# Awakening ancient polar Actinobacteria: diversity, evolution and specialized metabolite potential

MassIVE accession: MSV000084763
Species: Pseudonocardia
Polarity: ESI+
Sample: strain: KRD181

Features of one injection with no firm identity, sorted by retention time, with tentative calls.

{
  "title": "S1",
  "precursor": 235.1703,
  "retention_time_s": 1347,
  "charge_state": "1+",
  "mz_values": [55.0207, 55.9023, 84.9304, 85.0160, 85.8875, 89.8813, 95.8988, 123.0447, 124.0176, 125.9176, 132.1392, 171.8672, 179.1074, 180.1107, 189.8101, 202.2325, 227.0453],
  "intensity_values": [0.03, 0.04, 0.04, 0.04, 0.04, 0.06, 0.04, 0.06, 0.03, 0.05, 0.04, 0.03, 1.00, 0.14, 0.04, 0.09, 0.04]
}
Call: Best ion formula, uncertain: C15H23O2+. A better scan would help confirm this.

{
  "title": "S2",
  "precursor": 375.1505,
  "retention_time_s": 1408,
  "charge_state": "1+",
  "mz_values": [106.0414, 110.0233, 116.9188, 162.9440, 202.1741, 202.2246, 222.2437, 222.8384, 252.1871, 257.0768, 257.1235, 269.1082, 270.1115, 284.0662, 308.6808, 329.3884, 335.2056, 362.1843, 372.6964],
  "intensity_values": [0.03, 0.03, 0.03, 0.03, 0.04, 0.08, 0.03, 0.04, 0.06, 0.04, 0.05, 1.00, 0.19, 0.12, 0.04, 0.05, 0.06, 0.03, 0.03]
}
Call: Best ion formula, uncertain: C26H19N2O+.

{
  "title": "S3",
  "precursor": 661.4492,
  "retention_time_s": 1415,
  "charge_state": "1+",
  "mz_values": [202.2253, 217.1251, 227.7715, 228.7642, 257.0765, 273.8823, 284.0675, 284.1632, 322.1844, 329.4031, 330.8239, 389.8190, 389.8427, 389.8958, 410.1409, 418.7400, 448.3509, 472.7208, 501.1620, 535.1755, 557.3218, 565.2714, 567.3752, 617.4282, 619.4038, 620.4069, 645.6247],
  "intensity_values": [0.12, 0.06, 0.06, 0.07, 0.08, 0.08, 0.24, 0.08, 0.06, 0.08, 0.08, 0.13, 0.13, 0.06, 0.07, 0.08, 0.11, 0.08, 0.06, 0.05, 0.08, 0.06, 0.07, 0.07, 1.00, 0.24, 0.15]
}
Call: Best ion formula, uncertain: C42H61O6+.

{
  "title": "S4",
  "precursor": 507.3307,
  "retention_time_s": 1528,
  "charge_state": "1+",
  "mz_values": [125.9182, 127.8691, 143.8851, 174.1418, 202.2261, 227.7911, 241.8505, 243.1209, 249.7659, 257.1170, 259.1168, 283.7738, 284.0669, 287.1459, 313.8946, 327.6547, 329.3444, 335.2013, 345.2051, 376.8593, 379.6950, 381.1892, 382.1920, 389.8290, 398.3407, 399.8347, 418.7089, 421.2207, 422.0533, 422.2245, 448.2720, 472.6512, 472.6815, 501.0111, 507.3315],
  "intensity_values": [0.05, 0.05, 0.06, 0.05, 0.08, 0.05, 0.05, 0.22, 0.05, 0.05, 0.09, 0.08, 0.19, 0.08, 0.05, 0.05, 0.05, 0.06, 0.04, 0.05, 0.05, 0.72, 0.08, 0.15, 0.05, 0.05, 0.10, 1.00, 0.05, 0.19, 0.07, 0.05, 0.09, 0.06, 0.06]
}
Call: C27H48NaO7+; most likely C27H48O7 as [M+Na]+. No structure assigned. A better scan would help confirm this.
Chance of each structure for C27H48O7 [M+Na]+: 0.13 CCCCCCC(C)(C)c1ccc(OCCOCCOCCOCCOCCOCCO)cc1; 0.03 CCC(C)(CC(C)(C)C)c1ccc(OCCOCCOCCOCCOCCOCCO)cc1 (in silico); 0.84 none of these

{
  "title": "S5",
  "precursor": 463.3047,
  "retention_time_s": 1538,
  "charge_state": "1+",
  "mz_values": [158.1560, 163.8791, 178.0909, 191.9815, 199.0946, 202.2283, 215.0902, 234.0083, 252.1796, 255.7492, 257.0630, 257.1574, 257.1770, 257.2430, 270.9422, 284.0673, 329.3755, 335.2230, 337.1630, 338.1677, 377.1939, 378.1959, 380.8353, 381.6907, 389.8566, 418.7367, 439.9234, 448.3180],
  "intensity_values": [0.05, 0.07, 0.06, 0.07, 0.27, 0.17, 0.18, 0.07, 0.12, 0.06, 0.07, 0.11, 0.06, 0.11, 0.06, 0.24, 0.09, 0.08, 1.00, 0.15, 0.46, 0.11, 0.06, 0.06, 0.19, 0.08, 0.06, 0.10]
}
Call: Fragment formulas: 377.1939 C19H30NaO6+, 337.1630 C16H26NaO6+, 199.0946 C8H16NaO4+. Best ion formula, uncertain: C25H44NaO6+.

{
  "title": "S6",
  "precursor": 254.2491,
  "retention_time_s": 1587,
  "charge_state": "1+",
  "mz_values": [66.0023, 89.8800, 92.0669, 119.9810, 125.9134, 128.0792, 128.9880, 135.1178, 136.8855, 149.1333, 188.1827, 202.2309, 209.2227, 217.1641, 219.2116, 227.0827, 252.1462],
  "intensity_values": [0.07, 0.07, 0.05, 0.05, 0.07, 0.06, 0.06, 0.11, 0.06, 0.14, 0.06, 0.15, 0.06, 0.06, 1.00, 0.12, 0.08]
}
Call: Fragment formulas: 219.2116 C16H27+, 135.1178 C10H15+. Best ion formula, uncertain: C16H32NO+.

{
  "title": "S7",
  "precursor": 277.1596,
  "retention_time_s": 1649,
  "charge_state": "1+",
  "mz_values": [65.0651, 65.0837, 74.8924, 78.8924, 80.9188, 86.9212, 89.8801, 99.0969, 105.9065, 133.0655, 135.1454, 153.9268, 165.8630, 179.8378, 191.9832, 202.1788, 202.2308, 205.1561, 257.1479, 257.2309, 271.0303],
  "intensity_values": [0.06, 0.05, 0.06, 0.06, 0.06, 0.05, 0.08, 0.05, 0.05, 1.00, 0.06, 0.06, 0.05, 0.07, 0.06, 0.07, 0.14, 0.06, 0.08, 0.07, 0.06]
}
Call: Ranked ion formulas (unconfirmed): C20H21O+ 0.13.

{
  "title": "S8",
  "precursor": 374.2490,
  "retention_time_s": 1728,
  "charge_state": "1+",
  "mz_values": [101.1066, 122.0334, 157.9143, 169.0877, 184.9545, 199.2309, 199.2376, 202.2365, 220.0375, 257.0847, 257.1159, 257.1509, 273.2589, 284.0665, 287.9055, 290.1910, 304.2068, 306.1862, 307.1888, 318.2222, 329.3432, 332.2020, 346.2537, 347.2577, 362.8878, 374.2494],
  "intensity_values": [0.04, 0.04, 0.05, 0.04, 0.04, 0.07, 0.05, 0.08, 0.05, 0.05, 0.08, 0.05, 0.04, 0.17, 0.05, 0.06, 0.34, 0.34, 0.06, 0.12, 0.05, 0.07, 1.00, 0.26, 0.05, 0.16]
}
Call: Best ion formula, uncertain: C26H32NO+. A better scan would help confirm this.

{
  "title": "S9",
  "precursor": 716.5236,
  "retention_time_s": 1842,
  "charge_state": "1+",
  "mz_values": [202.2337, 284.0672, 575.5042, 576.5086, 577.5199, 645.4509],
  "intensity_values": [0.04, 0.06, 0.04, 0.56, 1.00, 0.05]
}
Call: Composition C39H75NO8P+; not identified further. Class: Glycerophospholipids. A better scan would help confirm this.

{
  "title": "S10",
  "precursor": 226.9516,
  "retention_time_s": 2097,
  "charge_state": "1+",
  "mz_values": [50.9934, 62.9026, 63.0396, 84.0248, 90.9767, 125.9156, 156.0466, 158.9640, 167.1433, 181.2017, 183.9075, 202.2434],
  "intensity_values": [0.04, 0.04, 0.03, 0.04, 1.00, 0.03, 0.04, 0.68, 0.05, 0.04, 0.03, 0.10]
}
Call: Likely inorganic or metal-containing ion.

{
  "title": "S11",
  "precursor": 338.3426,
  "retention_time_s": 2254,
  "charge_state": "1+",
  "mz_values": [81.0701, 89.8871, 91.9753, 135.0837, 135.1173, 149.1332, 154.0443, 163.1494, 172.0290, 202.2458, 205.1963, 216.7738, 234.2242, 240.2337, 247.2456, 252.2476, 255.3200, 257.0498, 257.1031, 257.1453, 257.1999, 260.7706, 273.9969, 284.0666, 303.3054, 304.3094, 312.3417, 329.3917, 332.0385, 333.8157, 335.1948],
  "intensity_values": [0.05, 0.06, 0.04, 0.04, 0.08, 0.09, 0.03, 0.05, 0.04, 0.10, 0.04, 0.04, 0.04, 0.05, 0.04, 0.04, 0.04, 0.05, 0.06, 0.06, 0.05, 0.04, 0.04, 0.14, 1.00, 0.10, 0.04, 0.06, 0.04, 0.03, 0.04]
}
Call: Best ion formula, uncertain: C22H44NO+.

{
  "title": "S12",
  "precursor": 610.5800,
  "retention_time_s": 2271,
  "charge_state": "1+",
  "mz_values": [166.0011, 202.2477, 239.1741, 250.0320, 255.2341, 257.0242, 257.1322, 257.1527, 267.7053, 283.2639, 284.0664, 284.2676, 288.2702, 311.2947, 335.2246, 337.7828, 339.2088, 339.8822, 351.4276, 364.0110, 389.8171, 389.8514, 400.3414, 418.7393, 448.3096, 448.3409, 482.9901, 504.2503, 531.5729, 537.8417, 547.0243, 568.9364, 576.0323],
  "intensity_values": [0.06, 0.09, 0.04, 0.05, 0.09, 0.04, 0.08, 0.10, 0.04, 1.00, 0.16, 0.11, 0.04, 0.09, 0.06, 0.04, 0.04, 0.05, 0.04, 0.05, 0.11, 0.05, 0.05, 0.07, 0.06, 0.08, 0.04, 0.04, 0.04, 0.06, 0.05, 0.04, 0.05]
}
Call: Fragments: 311.2947 C20H39O2+, 283.2639 C18H35O2+. Best ion formula, uncertain: C38H76NO4+.

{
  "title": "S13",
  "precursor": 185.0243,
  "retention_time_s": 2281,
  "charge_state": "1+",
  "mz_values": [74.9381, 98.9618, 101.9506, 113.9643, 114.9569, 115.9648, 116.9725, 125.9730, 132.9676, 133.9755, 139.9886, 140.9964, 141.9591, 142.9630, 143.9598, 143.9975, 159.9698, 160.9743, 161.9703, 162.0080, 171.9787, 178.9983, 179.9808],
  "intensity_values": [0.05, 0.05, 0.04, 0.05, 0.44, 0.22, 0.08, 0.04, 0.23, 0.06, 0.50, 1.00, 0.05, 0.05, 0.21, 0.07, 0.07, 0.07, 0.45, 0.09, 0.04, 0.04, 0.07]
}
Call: Likely inorganic or metal-containing ion.

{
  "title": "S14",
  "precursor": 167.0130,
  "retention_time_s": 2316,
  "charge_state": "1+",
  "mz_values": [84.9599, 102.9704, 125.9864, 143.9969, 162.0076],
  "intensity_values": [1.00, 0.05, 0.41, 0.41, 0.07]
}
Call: Likely inorganic or metal-containing ion.

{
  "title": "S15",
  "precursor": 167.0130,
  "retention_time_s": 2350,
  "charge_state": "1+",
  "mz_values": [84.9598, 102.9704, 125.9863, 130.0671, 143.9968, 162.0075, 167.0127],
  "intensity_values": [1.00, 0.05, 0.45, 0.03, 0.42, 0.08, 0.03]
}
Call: Likely inorganic or metal-containing ion.

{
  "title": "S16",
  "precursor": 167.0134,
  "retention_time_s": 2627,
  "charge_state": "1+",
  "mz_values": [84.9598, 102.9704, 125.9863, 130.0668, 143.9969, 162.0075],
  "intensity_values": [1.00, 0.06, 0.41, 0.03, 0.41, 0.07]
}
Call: Likely inorganic or metal-containing ion.
